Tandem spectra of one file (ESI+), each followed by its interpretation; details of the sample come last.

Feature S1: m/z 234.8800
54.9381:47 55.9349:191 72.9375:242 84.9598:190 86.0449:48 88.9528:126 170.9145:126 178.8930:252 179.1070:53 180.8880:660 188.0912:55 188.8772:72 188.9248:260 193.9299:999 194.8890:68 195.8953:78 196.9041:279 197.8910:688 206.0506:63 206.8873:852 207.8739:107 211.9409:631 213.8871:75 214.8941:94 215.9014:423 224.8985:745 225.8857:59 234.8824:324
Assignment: Reads as inorganic or metal-containing ion. (p = 0.80). RT = 12.1 min

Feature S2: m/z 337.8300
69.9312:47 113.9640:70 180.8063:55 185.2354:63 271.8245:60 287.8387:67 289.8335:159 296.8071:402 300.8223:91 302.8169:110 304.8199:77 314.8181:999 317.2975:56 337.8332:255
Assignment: Reads as inorganic or metal-containing ion. (p = 0.80). RT = 12.2 min

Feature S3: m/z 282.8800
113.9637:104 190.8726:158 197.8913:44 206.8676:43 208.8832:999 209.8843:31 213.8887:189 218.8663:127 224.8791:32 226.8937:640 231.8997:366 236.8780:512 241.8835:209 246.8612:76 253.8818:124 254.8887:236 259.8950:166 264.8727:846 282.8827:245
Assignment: Reads as inorganic or metal-containing ion. (p = 0.80). RT = 12.1 min

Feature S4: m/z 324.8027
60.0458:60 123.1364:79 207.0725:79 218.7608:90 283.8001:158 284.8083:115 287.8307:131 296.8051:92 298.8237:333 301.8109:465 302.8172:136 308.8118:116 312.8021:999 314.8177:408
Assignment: Reads as inorganic or metal-containing ion. (p = 0.80). RT = 12.3 min

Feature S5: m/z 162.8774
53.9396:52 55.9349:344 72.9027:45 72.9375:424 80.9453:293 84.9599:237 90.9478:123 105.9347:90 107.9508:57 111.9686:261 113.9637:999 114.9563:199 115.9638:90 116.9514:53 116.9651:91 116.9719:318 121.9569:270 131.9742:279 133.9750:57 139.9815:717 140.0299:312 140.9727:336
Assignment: Reads as inorganic or metal-containing ion. (p = 0.80). RT = 12.3 min

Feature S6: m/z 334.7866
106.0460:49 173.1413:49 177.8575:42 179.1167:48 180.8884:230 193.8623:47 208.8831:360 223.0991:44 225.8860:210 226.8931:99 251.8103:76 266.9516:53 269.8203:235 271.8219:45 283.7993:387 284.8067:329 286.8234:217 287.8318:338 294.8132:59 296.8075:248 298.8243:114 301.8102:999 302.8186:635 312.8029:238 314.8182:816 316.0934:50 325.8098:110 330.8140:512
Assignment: Reads as inorganic or metal-containing ion. (p = 0.80). RT = 12.1 min

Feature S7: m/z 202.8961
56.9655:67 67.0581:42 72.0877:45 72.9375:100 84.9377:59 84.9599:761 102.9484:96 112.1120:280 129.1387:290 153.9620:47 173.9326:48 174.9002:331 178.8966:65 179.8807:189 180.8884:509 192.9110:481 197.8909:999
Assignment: Reads as inorganic or metal-containing ion. (p = 0.80). RT = 12.2 min

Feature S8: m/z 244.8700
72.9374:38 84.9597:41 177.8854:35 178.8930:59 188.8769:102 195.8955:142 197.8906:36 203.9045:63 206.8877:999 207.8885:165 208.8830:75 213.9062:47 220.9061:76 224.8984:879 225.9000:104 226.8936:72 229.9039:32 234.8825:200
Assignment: Reads as inorganic or metal-containing ion. (p = 0.80). RT = 12.1 min

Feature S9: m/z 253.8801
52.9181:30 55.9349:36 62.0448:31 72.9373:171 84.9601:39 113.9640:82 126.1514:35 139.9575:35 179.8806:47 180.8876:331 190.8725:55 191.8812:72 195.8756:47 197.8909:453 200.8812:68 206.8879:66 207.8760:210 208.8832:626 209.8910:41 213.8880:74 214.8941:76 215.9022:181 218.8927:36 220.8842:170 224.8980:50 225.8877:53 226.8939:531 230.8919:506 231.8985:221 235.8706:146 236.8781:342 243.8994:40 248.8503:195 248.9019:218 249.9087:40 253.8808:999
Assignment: Reads as inorganic or metal-containing ion. (p = 0.80). RT = 12.2 min

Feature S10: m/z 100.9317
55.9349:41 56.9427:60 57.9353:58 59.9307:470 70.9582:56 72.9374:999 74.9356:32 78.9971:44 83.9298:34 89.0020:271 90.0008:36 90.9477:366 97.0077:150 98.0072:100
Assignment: Reads as inorganic or metal-containing ion. (p = 0.80). RT = 12.3 min

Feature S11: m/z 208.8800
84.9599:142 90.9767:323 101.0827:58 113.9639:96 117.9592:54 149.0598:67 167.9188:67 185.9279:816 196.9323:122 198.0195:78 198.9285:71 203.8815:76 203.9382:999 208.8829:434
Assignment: Reads as inorganic or metal-containing ion. (p = 0.80). RT = 12.2 min

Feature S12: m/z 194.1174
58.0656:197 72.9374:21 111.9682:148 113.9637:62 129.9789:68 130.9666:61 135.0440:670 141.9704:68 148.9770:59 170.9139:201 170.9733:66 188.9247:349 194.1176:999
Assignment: The ion is C11H16NO2+. A better scan would help confirm this. (p = 0.97). RT = 12.3 min.
Peak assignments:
- 58.0656 C3H8N+
- 135.0440 C8H7O2+
- 194.1176 C11H16NO2+ (precursor)
Structure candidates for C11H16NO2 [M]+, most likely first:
- (4-carboxyphenyl)methyl-trimethylazanium, C[N+](C)(C)Cc1ccc(C(=O)O)cc1, p=47%
- not listed, p=53%

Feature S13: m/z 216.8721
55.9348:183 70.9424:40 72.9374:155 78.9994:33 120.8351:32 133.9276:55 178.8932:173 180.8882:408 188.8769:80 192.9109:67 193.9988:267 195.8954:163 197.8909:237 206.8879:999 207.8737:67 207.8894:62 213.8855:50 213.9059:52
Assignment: Reads as inorganic or metal-containing ion. (p = 0.80). RT = 12.2 min

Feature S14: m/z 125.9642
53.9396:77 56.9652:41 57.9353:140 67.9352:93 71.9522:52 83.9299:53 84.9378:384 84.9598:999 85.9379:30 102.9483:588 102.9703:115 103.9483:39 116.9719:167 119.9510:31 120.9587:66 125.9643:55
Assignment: Reads as inorganic or metal-containing ion. (p = 0.80). RT = 12.2 min

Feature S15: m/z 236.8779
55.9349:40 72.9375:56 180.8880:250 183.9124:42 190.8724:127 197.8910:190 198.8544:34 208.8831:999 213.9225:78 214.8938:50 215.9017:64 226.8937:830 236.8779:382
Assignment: Reads as inorganic or metal-containing ion. (p = 0.80). RT = 12.1 min

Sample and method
Organism: Mus musculus
Acquired on: Q Exactive
Study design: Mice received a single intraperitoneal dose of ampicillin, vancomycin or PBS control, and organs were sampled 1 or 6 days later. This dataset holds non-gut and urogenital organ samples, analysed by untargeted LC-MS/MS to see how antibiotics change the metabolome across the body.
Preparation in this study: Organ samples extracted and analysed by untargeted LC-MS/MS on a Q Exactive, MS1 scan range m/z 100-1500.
Sex: female
Project: ABX 3D Mouse Plates 22-28
